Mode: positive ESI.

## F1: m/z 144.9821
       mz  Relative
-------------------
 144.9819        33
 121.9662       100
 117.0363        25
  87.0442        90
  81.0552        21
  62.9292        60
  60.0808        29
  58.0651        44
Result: Reads as inorganic or metal-containing ion. A better scan would help confirm this. The spectrum may be mixed. It comes off at 6.5 min. Collision energy 50.

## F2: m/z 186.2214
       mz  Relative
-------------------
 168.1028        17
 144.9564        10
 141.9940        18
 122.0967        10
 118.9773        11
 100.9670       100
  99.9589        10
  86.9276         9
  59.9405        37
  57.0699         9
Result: The ion is C12H28N+. A better scan would help confirm this. Some main peaks are unassigned, so the spectrum may be mixed. The spectrum may be mixed. It comes off at 6.5 min. Collision energy 50.

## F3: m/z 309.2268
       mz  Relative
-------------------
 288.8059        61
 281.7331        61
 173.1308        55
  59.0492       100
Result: Ion formula probably C15H33O6+. Some main peaks are unassigned, so the spectrum may be mixed. It comes off at 6.5 min. Collision energy 50.

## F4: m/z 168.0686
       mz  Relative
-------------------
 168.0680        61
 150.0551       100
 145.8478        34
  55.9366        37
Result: The ion is C5H14NO3S+. A better scan would help confirm this. The spectrum may be mixed. It comes off at 6.5 min. Collision energy 50.

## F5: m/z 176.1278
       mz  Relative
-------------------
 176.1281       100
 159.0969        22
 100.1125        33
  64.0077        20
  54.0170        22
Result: The ion is C8H18NO3+. It comes off at 6.5 min. Collision energy 50.

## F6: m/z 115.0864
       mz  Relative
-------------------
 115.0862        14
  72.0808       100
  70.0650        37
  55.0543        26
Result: C5H11N2O+; most likely C5H10N2O as [M+H]+. No structure assigned. The spectrum may be mixed. It comes off at 6.5 min. Collision energy 50.
Fragment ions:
  55.0543 C4H7+ (loss of CH4N2O)
  70.0650 C4H8N+ (loss of CH3NO)
  72.0808 C4H10N+ (loss of HNCO)
  115.0862 C5H11N2O+ (precursor)

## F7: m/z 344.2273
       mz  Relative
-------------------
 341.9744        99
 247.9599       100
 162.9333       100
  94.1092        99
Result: Ion formula probably C14H34NO8+. A better scan would help confirm this. Some main peaks are unassigned, so the spectrum may be mixed. It comes off at 6.5 min. Collision energy 50.

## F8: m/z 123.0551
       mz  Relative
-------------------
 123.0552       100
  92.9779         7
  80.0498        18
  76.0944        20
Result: Ion formula probably C6H7N2O+. It comes off at 6.5 min. Collision energy 50.

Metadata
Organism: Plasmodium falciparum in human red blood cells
MS platform: Thermo Orbitrap Exploris 240
Health: infected
Dose: 41 µM
Time: 12 h
Material: red blood cells
Strain: PfD7-GFP
Sample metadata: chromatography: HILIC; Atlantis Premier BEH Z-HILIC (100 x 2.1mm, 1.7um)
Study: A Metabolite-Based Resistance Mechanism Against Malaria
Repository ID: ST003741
